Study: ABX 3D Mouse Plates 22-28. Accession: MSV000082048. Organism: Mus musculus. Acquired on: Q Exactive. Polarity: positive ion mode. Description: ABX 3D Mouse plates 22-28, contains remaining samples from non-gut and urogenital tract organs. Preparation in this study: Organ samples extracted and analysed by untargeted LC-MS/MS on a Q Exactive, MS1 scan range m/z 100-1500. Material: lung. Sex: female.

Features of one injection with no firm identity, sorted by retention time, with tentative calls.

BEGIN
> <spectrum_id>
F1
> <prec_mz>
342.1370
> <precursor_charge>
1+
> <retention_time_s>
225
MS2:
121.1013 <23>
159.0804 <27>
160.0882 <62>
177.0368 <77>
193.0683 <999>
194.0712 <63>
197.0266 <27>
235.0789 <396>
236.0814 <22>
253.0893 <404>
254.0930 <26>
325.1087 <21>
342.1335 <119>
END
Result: Ranked ion formulas (unconfirmed): C16H24NO5S+ (score 0.48, explains 73%). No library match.

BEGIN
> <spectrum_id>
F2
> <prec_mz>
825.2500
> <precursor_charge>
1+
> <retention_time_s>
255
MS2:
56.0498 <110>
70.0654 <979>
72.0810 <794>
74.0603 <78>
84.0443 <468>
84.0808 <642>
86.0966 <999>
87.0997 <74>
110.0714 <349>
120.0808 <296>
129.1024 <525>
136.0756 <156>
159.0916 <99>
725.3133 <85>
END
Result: Low-mass fragments fit 159.0916 C10H11N2+, 136.0756 C8H10NO+, 129.1024 C6H13N2O+, 120.0808 C8H10N+, 110.0714 C5H8N3+, 86.0966 C5H12N+, 84.0808 C5H10N+, 84.0443 C4H6NO+, 74.0603 C3H8NO+, 72.0810 C4H10N+, 70.0654 C4H8N+, 56.0498 C3H6N+. Formula: undetermined. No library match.

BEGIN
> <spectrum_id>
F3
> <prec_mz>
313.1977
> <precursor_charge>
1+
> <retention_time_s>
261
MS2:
157.1101 <19>
172.8112 <19>
218.8689 <28>
246.2845 <20>
271.1522 <106> C12H24NaO5+
313.1978 <999> C15H30NaO5+ precursor
END
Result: C15H30NaO5+; most likely C15H30O5 as [M+Na]+. No structure assigned. Another ion of the same compound would help confirm this. (p = 0.84)

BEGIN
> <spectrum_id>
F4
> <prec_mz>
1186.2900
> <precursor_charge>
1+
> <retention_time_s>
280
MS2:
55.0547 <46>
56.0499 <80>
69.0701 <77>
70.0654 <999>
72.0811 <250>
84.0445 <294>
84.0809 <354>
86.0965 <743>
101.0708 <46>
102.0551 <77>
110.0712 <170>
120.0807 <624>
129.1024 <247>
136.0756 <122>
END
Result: Low-mass fragments fit 136.0756 C8H10NO+, 129.1024 C6H13N2O+, 120.0807 C8H10N+, 110.0712 C5H8N3+, 102.0551 C4H8NO2+, 86.0965 C5H12N+, 84.0809 C5H10N+, 84.0445 C4H6NO+, 72.0811 C4H10N+, 70.0654 C4H8N+, 69.0701 C5H9+, 56.0499 C3H6N+. Formula: undetermined. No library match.

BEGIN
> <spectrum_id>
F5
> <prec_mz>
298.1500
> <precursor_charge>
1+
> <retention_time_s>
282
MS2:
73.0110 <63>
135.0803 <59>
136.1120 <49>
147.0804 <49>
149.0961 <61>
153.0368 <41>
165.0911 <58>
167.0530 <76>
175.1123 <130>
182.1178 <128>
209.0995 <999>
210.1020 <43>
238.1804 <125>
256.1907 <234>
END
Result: Formula: undetermined. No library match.

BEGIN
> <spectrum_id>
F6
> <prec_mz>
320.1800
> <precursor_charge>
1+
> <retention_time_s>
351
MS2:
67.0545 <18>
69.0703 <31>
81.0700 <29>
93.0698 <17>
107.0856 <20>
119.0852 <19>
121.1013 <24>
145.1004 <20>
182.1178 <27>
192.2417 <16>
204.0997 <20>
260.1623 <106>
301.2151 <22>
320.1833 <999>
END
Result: Low-mass fragments fit 121.1013 C9H13+, 119.0852 C9H11+, 107.0856 C8H11+, 93.0698 C7H9+, 81.0700 C6H9+, 69.0703 C5H9+, 67.0545 C5H7+. Formula: undetermined. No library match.

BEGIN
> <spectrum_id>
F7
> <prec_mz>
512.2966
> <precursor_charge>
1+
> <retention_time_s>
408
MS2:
53.9195 <68>
57.0702 <88> C4H9+
81.9852 <57>
88.0394 <614> C3H6NO2+
95.0856 <118> C7H11+
98.9845 <89> H4O4P+
106.0498 <351> C3H8NO3+
155.0102 <280> C3H8O5P+
170.1698 <64>
241.8392 <66>
327.2898 <999> C20H39O3+
340.2837 <71> C20H38NO3+
END
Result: Tentatively the lipid LPS 17:0 (C23H46NO9P, [M+H]+). (p = 0.56)

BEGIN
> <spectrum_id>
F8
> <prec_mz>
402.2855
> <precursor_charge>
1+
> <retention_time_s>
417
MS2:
66.9292 <52>
85.0284 <91> C4H5O2+
88.9270 <65>
107.0853 <86> C8H11+
109.0081 <67>
134.1343 <74>
149.0957 <119> C10H13O+
167.1066 <654> C10H15O2+
177.0903 <77> C11H13O2+
195.1013 <111> C11H15O3+
213.1120 <999> C11H17O4+
267.7950 <62>
283.2653 <73>
END
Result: Tentative composition C21H40NO6+. (p = 0.66)

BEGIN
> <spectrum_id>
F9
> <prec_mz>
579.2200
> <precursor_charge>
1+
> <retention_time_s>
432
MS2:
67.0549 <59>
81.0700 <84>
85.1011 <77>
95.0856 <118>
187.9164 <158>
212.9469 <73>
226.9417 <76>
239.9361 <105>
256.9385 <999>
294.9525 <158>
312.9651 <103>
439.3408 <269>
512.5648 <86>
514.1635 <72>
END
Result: Low-mass fragments fit 95.0856 C7H11+, 85.1011 C6H13+, 81.0700 C6H9+. Formula: undetermined. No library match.

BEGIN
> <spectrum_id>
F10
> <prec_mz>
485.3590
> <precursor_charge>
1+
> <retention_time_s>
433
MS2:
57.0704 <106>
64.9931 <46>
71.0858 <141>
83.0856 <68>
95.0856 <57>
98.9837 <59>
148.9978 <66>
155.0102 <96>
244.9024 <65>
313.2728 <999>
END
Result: Low-mass fragments fit 95.0856 C7H11+, 83.0856 C6H11+, 71.0858 C5H11+, 57.0704 C4H9+. Ranked ion formulas (unconfirmed): C26H49N2O6+ (score 0.20, explains 71%). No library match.

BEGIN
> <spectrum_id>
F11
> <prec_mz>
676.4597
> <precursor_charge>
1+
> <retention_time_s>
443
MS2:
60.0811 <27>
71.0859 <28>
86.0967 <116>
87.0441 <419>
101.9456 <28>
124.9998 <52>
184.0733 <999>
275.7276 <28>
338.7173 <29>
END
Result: Low-mass fragments fit 87.0441 C4H7O2+, 86.0967 C5H12N+. Ranked ion formulas (unconfirmed): C33H67NNaO11+ (score 0.25, explains 83%). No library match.

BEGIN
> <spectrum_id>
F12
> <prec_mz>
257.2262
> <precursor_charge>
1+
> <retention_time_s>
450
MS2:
81.0700 <66> C6H9+
95.0857 <114> C7H11+
97.1010 <66> C7H13+
109.1012 <201> C8H13+
123.1168 <106> C9H15+
133.1009 <68> C10H13+
135.1168 <81> C10H15+
147.1169 <108> C11H15+
159.1161 <56> C12H15+
161.1324 <212> C12H17+
175.1490 <116> C13H19+
201.1635 <210> C15H21+
233.9000 <269>
257.2260 <999> C19H29+ precursor
END
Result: The ion is C19H29+. (p = 0.97)

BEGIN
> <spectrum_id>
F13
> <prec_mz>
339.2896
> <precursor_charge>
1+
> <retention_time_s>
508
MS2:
55.0548 <135> C4H7+
57.0703 <241> C4H9+
69.0702 <359> C5H9+
81.0700 <314> C6H9+
83.0855 <298> C6H11+
85.1010 <89> C6H13+
95.0853 <231> C7H11+
97.1013 <132> C7H13+
109.1016 <112> C8H13+
121.1013 <103> C9H13+
135.1167 <85> C10H15+
149.1321 <105> C11H17+
247.2430 <91>
339.2887 <999> C21H39O3+ precursor
END
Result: Tentatively the lipid MG 18:1 (C21H40O4, [M+H-H2O]+). (p = 0.54)

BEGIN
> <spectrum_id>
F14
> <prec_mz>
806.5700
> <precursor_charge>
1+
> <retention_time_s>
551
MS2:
67.0546 <59> C5H7+
81.0700 <117> C6H9+
86.0965 <531> C5H12N+
95.0852 <77> C7H11+
104.0656 <49>
109.1017 <56> C8H13+
112.0554 <54>
146.0942 <66> C8H13NNa+
146.9001 <59>
146.9815 <999> C2H5NaO4P+
184.0735 <254>
195.2364 <63>
200.7677 <56>
456.5394 <65>
END
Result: Tentative composition C44H82NNaO8P+. (p = 0.60)

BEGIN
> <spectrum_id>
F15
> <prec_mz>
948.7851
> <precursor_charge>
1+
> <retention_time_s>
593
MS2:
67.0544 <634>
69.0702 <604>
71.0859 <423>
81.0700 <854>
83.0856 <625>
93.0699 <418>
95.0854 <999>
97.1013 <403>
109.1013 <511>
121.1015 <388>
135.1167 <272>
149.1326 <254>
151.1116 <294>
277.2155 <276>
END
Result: Low-mass fragments fit 151.1116 C10H15O+, 149.1326 C11H17+, 135.1167 C10H15+, 121.1015 C9H13+, 109.1013 C8H13+, 97.1013 C7H13+, 95.0854 C7H11+, 93.0699 C7H9+, 83.0856 C6H11+, 81.0700 C6H9+, 71.0859 C5H11+, 69.0702 C5H9+, 67.0544 C5H7+. Formula: undetermined. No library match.
